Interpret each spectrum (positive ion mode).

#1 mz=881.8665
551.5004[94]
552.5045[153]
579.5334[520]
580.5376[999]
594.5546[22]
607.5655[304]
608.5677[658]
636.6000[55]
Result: Best ion formula, uncertain: C55H113N2O5+. This ion alone may not settle the call. RT 11.0 min.

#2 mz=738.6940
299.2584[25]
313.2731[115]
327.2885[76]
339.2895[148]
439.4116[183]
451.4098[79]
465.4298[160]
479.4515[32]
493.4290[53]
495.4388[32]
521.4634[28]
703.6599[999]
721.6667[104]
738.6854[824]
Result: Mass differences fit NH3 to 721.6667. Formula candidates: C46H92NO5+ (score 0.71, explains 63%). Top candidate: [M+NH4]+ of C46H88O5. Under C46H92NO5+: peaks explained: 721.6667 C46H89O5+, 703.6599 C46H87O4+, 465.4298 C30H57O3+, 339.2895 C21H39O3+, 327.2885 C20H39O3+, 313.2731 C19H37O3+. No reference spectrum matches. RT 9.7 min.

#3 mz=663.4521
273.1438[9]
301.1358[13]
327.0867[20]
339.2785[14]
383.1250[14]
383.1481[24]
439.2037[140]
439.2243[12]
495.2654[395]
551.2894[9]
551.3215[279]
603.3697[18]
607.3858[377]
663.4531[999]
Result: Best ion formula, uncertain: C42H64O4P+. A better scan would help confirm this. RT 11.7 min.

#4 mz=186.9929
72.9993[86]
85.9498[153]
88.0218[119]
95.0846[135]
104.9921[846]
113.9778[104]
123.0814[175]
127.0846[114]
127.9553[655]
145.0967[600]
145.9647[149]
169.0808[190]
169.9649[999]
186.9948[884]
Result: No formula scored well. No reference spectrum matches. RT 12.0 min.

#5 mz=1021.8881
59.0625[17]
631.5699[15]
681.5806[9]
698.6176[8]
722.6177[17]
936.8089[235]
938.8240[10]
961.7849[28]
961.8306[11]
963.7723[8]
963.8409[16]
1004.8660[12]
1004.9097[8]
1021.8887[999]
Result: Best ion formula, uncertain: C65H117N2O6+. This ion alone may not settle the call. (p = 0.70). RT 10.8 min.
Annotated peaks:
- 961.8306 C62H109N2O5+
- 963.8409 C63H111O6+
- 1004.8660 C65H114NO6+
- 1021.8887 precursor

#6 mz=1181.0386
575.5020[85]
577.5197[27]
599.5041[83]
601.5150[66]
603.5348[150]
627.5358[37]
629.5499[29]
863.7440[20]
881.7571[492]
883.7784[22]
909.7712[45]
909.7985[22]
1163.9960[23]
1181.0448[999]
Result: Best ion formula, uncertain: C75H138NO8+. (p = 0.65). RT 11.2 min.
Annotated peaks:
- 863.7440 C57H99O5+
- 881.7571 C57H101O6+
- 883.7784 C57H103O6+
- 1181.0448 precursor

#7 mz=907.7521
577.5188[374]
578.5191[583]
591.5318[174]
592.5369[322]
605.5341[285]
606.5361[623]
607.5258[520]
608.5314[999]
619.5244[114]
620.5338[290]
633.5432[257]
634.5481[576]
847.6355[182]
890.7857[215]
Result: Best ion formula, uncertain: C57H99N2O6+. This ion alone may not settle the call. (p = 0.79). RT 9.8 min.
Annotated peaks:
- 577.5188 C37H69O4+
- 578.5191 C39H66N2O+•
- 605.5341 C38H71NO4+•
- 607.5258 C38H71O5+
- 620.5338 C39H72O5+•
- 633.5432 C40H73O5+

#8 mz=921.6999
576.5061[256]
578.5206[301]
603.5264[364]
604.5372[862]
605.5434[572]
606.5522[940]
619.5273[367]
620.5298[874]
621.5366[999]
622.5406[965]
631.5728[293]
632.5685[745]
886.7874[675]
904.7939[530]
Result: Best ion formula, uncertain: C59H94NaO6+. RT 9.8 min.

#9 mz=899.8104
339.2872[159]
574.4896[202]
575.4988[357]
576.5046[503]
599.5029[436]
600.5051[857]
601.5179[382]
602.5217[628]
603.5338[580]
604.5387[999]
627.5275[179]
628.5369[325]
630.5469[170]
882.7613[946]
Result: Best ion formula, uncertain: C58H107O6+. This ion alone may not settle the call. RT 10.2 min.

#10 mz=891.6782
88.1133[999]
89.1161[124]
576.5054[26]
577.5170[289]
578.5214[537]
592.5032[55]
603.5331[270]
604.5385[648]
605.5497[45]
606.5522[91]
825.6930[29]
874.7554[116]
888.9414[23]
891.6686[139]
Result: Best ion formula, uncertain: C55H96KO6+. This ion alone may not settle the call. RT 10.1 min.

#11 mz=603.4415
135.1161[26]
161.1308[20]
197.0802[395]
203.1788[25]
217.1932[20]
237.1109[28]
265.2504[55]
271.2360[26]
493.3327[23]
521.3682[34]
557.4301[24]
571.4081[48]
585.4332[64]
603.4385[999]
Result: Mass differences fit H2O to 585.4332. Small ions: 135.1161 C10H15+. No formula scored well. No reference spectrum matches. RT 10.0 min.

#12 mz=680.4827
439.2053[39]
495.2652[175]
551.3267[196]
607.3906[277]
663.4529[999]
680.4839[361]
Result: Likely Tris(2,4-di-tert-butylphenyl)phosphate, CC(C)(C)c1ccc(OP(=O)(Oc2ccc(C(C)(C)C)cc2C(C)(C)C)Oc2ccc(C(C)(C)C)cc2C(C)(C)C)c(C(C)(C)C)c1 (C42H63O4P, [M+NH4]+). Likely class: Organic phosphoric acids and derivatives. (p = 0.73). RT 12.5 min.
Candidates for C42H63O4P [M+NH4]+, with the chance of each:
- Tris(2,4-di-tert-butylphenyl)phosphate, CC(C)(C)c1ccc(OP(=O)(Oc2ccc(C(C)(C)C)cc2C(C)(C)C)Oc2ccc(C(C)(C)C)cc2C(C)(C)C)c(C(C)(C)C)c1 0.73
- tris(3,5-ditert-butylphenyl) phosphate, CC(C)(C)c1cc(OP(=O)(Oc2cc(C(C)(C)C)cc(C(C)(C)C)c2)Oc2cc(C(C)(C)C)cc(C(C)(C)C)c2)cc(C(C)(C)C)c1 0.04
- other 0.23
Annotated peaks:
- 495.2652 C30H40O4P+
- 551.3267 C34H48O4P+
- 607.3906 C38H56O4P+
- 663.4529 C42H64O4P+
- 680.4839 precursor

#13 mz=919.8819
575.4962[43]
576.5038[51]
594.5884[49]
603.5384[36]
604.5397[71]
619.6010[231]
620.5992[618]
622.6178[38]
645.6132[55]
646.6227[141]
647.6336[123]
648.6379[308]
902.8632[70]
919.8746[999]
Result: Best ion formula, uncertain: C59H116NO5+. What was isolated is the M+1 isotope of that ion. (p = 0.71). RT 11.5 min.

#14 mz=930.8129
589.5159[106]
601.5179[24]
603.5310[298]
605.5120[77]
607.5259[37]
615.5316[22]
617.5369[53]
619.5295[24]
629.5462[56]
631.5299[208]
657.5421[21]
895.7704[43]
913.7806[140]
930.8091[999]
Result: Best ion formula, uncertain: C58H108NO7+. RT 9.7 min.
Annotated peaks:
- 589.5159 C38H69O4+
- 601.5179 C39H69O4+
- 603.5310 C39H71O4+
- 605.5120 C38H69O5+
- 607.5259 C38H71O5+
- 615.5316 C40H71O4+
- 617.5369 C36H73O7+
- 619.5295 C39H71O5+
- 629.5462 C41H73O4+
- 631.5299 C40H71O5+
- 657.5421 C42H73O5+
- 895.7704 C58H103O6+
- 913.7806 C58H105O7+
- 930.8091 precursor

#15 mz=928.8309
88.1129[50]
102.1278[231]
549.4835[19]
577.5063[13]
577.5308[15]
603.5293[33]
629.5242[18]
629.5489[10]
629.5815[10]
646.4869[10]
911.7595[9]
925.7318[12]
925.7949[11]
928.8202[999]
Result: Ion formula C59H110NO6+; adduct and structure open. A better scan would help confirm this. (p = 0.97). RT 10.0 min.
Annotated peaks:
- 629.5489 C41H73O4+

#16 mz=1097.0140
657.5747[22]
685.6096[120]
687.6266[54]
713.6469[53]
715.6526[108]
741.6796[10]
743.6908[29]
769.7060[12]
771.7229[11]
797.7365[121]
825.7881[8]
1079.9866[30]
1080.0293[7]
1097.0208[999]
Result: Best ion formula, uncertain: C71H134NO6+. (p = 0.57). RT 12.1 min.
Annotated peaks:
- 685.6096 C45H81O4+
- 687.6266 C45H83O4+
- 713.6469 C47H85O4+
- 743.6908 C49H91O4+
- 769.7060 C51H93O4+
- 771.7229 C51H95O4+
- 797.7365 C53H97O4+
- 825.7881 C52H105O6+
- 1097.0208 precursor

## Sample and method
Organism: Homo sapiens
Dose: 200 µM oleate for 24 h
Treatment: BSA-oleate
Medium: delipidated serum DMEM
Genotype: TM6SF2 knockdown (shRNA)
Strain: HuH-7_Lok
Material: HuH-7_Lok liver cell line cells
Study: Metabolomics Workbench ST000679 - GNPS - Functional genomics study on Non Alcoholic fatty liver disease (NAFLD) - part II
